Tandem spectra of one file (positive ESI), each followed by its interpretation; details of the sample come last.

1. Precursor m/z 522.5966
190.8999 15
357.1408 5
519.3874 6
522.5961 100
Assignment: Ion formula probably C36H76N+. RT = 11.3 min

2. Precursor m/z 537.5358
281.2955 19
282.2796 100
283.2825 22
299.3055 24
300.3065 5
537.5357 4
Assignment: Tentatively N-[2-(hexadecanoylamino)ethyl]hexadecanamide, CCCCCCCCCCCCCCCC(=O)NCCNC(=O)CCCCCCCCCCCCCCC or a related isomer (C34H68N2O2, [M+H]+). Likely class: Fatty Acyls. Confidence 0.68. RT = 11.5 min.
Structure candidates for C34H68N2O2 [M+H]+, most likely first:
N-[2-(hexadecanoylamino)ethyl]hexadecanamide, CCCCCCCCCCCCCCCC(=O)NCCNC(=O)CCCCCCCCCCCCCCC, p=68%
none of these, p=32%
Fragment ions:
281.2955 C18H37N2+
282.2796 C18H36NO+
299.3055 C18H39N2O+
537.5357 precursor

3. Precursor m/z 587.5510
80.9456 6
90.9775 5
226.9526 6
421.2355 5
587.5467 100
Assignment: Reads as inorganic or metal-containing ion. Confidence 0.65. RT = 11.6 min

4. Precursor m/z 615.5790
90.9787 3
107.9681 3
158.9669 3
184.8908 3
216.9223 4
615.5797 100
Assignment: Reads as inorganic or metal-containing ion. Confidence 0.65. RT = 11.9 min

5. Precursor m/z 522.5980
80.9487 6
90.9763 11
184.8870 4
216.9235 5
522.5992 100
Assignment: Reads as inorganic or metal-containing ion. Confidence 0.80. RT = 12.0 min

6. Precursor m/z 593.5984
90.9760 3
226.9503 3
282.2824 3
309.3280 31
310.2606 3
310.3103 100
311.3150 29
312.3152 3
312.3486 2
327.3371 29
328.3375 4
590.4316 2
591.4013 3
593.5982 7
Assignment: Ion formula probably C38H77N2O2+. This spectrum alone may not be enough to confirm it. Confidence 0.81. RT = 12.0 min.
Structure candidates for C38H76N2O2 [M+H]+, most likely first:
CCCCCCCCCCCCCCCCCC(=O)NCCNC(=O)CCCCCCCCCCCCCCCCC, p=52%
N-(2-aminoethyl)-N-octadecanoyloctadecanamide, CCCCCCCCCCCCCCCCCC(=O)N(CCN)C(=O)CCCCCCCCCCCCCCCCC, p=3%
none of these, p=45%
Fragment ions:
310.3103 C20H40NO+
327.3371 C20H43N2O+
593.5982 precursor

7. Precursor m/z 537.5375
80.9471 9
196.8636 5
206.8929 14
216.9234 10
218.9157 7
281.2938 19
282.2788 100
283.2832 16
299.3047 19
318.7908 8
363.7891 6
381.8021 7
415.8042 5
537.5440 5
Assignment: Tentatively N-[2-(hexadecanoylamino)ethyl]hexadecanamide, CCCCCCCCCCCCCCCC(=O)NCCNC(=O)CCCCCCCCCCCCCCC or a related isomer (C34H68N2O2, [M+H]+). This scan alone may not settle the call. Confidence 0.54. RT = 12.1 min.
Structure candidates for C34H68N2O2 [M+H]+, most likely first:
N-[2-(hexadecanoylamino)ethyl]hexadecanamide, CCCCCCCCCCCCCCCC(=O)NCCNC(=O)CCCCCCCCCCCCCCC, p=54%
none of these, p=46%
Fragment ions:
282.2788 C18H36NO+
299.3047 C18H39N2O+

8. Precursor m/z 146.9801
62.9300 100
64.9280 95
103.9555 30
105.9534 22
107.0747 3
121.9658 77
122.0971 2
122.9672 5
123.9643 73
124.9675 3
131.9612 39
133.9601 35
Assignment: Reads as inorganic or metal-containing ion. Confidence 0.80. RT = 12.1 min

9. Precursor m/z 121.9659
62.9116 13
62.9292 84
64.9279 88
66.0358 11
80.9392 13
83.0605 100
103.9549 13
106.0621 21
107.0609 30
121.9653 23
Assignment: Reads as inorganic or metal-containing ion. Confidence 0.80. RT = 12.2 min

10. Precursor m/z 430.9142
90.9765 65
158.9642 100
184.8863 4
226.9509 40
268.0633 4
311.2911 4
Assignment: Likely salt cluster ion: C6H6O12Na7+. Confidence 0.84. RT = 12.2 min

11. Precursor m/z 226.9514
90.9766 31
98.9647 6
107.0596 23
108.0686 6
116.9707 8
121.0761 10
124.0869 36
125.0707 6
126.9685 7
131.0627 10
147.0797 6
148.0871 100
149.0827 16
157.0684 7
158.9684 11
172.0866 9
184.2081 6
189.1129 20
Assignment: Reads as inorganic or metal-containing ion. This scan alone may not settle the call. Confidence 0.78. RT = 12.2 min

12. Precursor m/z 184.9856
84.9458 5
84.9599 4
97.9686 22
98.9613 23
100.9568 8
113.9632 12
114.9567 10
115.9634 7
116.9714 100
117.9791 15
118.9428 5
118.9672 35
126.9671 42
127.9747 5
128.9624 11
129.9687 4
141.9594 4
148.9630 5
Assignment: Reads as inorganic or metal-containing ion. Confidence 0.80. RT = 12.3 min

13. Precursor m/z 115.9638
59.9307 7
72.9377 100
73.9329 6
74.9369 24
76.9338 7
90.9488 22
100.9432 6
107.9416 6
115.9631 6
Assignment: Reads as inorganic or metal-containing ion. Confidence 0.80. RT = 12.3 min

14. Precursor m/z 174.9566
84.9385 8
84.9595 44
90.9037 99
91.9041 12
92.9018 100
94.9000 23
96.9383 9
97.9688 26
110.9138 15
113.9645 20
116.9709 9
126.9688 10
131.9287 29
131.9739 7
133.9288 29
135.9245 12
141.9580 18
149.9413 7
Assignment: Reads as inorganic or metal-containing ion. Confidence 0.80. RT = 12.3 min

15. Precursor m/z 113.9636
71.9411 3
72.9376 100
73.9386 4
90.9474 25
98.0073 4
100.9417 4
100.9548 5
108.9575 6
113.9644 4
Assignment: Reads as inorganic or metal-containing ion. Confidence 0.80. RT = 12.3 min

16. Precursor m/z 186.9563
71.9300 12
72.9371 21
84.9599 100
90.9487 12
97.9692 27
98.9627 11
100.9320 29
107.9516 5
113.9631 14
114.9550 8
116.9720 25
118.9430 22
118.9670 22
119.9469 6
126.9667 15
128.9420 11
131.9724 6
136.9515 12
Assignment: Reads as inorganic or metal-containing ion. Confidence 0.80. RT = 12.4 min

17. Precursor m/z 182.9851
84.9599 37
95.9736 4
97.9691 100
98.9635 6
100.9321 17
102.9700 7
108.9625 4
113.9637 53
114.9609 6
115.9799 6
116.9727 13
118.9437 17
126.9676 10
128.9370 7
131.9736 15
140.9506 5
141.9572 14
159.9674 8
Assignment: Reads as inorganic or metal-containing ion. Confidence 0.80. RT = 12.4 min

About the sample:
Organism: Acinonyx jubatus
MS platform: maXis
Sample metadata: extract: 50% methanol; treatment: beef-only diet; method: C18 UHPLC, maXis Q-TOF, positive mode; material: feces
Dataset: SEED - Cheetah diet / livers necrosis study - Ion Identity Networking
